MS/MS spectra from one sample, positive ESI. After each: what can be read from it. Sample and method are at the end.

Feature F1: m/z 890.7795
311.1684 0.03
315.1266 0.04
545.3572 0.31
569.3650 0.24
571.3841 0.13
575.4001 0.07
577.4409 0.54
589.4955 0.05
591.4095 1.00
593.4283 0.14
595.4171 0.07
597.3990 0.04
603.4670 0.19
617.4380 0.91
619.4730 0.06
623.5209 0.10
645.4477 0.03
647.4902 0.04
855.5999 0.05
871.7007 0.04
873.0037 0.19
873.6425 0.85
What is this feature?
Best ion formula, uncertain: C55H104NO7+. A better scan would help confirm this. Much of the strong signal is not assigned to this ion. Elutes at 25.7 min.

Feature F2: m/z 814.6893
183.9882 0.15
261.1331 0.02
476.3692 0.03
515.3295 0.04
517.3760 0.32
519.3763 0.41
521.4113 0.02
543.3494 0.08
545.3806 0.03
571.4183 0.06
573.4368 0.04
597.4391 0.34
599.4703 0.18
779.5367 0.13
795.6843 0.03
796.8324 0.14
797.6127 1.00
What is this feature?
Best ion formula, uncertain: C51H92NO6+. A better scan would help confirm this. Much of the strong signal is not assigned to this ion. Elutes at 25.5 min.

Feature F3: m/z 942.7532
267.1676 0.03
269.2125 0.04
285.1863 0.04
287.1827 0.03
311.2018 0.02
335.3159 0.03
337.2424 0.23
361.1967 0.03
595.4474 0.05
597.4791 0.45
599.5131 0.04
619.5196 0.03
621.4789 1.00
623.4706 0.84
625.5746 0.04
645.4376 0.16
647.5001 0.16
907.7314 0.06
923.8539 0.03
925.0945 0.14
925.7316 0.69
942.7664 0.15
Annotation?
Best ion formula, uncertain: C61H100NO6+. Elutes at 25.9 min.

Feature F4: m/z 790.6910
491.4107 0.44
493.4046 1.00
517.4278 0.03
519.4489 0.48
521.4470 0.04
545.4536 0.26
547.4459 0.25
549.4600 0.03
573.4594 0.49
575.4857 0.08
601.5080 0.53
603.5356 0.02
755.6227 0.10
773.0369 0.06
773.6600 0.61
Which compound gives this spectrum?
The ion is C49H92NO6+. Elutes at 25.9 min.

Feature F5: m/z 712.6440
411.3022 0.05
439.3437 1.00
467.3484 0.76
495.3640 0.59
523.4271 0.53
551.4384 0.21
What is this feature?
The ion is C43H86NO6+. A better scan would help confirm this. Much of the strong signal is not assigned to this ion. Elutes at 25.8 min.

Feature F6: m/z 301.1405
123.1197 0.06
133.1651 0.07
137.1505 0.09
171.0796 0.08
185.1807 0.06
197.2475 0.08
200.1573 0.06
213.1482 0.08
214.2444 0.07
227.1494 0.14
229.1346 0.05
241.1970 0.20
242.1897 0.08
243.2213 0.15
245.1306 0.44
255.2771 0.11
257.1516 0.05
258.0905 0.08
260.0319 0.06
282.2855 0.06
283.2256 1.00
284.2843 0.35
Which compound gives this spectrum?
Best ion formula, uncertain: C16H22NaO4+. Much of the strong signal is not assigned to this ion. Elutes at 25.5 min.

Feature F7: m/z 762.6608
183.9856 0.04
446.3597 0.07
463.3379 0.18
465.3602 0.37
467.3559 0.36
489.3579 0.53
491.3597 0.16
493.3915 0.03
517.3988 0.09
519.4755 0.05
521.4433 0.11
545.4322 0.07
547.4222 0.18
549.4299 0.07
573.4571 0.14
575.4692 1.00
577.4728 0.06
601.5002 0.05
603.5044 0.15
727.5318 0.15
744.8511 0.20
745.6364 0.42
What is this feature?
The ion is C47H88NO6+. A better scan would help confirm this. Elutes at 25.5 min.

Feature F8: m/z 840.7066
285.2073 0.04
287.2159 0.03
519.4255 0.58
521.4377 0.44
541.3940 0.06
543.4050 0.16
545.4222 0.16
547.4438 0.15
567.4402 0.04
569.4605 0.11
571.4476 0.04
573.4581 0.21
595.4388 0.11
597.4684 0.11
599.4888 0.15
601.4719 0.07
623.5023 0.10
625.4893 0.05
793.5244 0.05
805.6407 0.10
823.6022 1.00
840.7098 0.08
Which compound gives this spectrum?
Best ion formula, uncertain: C53H94NO6+. Elutes at 25.9 min.

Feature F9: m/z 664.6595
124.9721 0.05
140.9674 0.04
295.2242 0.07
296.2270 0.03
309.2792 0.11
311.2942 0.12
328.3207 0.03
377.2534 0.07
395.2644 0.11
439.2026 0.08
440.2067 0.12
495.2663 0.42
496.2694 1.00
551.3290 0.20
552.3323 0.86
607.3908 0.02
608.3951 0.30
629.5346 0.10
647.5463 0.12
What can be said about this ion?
Best ion formula, uncertain: C43H86NO3+. Much of the strong signal is not assigned to this ion. Elutes at 25.6 min.

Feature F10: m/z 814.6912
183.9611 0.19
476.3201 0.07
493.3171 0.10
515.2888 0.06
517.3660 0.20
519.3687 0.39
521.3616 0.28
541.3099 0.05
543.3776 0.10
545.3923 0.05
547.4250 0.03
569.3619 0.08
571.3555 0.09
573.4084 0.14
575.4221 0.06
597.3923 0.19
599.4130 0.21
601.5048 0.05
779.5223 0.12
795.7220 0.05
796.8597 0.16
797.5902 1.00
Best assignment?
Best ion formula, uncertain: C51H92NO6+. Much of the strong signal is not assigned to this ion. Elutes at 25.6 min.

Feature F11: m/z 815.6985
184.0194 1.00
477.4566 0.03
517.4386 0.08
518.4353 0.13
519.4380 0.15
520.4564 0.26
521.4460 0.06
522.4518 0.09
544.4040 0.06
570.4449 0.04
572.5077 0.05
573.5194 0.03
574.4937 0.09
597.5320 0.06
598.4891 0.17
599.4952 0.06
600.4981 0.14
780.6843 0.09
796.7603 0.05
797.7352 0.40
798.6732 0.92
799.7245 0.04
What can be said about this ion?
Best ion formula, uncertain: C51H92NO6+. The selected precursor is its M+1 isotope peak. Elutes at 25.6 min.

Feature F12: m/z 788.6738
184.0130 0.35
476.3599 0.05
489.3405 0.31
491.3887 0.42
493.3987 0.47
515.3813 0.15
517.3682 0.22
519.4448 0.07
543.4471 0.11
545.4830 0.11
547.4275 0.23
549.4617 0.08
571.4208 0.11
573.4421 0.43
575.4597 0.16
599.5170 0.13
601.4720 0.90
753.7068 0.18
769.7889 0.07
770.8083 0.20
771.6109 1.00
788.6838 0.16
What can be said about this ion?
The ion is C49H90NO6+. A better scan would help confirm this. Much of the strong signal is not assigned to this ion. Elutes at 25.6 min.

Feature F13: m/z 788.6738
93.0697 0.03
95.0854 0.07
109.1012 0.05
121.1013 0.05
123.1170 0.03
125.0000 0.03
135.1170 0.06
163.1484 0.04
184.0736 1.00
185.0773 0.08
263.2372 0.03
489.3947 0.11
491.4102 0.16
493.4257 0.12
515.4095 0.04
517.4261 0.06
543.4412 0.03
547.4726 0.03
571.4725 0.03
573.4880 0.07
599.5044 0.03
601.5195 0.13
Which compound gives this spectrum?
By mass alone: 135.1170 C10H15+, 109.1012 C8H13+, 95.0854 C7H11+. No confident formula. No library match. Elutes at 25.6 min.

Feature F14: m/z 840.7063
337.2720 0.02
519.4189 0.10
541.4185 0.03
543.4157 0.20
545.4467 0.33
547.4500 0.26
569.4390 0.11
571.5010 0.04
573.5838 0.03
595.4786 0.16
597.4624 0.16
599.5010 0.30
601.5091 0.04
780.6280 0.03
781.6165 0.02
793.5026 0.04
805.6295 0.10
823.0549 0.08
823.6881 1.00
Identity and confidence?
Best ion formula, uncertain: C53H94NO6+. A better scan would help confirm this. Elutes at 25.7 min.

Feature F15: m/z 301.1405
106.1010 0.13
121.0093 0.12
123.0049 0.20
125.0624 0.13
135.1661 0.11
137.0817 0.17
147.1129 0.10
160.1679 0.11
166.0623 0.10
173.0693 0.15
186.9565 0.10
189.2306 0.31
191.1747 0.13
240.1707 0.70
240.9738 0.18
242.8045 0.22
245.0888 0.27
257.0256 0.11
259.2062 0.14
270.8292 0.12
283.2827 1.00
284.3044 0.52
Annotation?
Best ion formula, uncertain: C16H22NaO4+. A better scan would help confirm this. Much of the strong signal is not assigned to this ion. Elutes at 25.9 min.

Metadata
MS platform: LTQ Velos ETD
Run type: pooled QC
Method: LC-MS/MS lipidomics positive mode
Dataset: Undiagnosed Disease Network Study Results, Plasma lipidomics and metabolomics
